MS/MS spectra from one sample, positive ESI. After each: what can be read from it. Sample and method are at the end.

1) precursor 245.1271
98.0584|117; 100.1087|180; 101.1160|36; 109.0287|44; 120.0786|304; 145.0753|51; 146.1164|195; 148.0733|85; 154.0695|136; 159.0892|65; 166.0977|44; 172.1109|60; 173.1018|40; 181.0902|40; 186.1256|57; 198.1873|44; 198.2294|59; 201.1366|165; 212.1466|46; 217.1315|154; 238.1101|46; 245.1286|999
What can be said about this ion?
Neutral losses: CO to 217.1315, CO2 to 201.1366. Low-mass fragments fit 172.1109 C12H14N+. Retention time: 207 s.

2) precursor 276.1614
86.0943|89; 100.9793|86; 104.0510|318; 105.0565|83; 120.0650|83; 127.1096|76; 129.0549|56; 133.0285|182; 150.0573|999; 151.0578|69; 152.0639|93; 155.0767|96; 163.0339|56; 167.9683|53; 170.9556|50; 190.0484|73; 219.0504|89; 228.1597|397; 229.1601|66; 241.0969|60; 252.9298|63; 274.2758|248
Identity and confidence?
[M+H]+ of C13H25NO3S; probably Met-C8:0, CCCCCCCC(=O)NC(CCSC)C(=O)O or a near isomer. A better scan would help confirm this. Retention time: 207 s.
Peaks: m/z 104.0510 C4H10NS+; m/z 120.0650 C4H10NO3+; m/z 127.1096 C8H15O+; m/z 150.0573 C5H12NO2S+
Candidates for C13H25NO3S [M+H]+, with the chance of each: Met-C8:0, CCCCCCCC(=O)NC(CCSC)C(=O)O 0.35; not listed 0.65

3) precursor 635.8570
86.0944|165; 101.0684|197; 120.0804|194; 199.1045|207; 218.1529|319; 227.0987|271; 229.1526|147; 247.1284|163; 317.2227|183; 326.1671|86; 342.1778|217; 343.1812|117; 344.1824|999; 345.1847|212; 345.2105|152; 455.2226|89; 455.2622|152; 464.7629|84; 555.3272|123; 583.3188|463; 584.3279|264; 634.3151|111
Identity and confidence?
Low-mass fragments fit 86.0944 C5H12N+. Retention time: 207 s.

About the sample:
Source given for the study: Homo sapiens
Instrument: maXis
Preparation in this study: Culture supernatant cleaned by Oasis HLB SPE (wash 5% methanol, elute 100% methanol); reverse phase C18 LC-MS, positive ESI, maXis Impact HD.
Run details: medium: tryptic soy broth; strain: Megasphaera sp. DNF00912; material: culture supernatant; extract: SPE, 100% methanol elution; method: C18 reverse phase, positive ESI, maXis Impact HD; setting: anaerobic
Project: HMP cultures full set
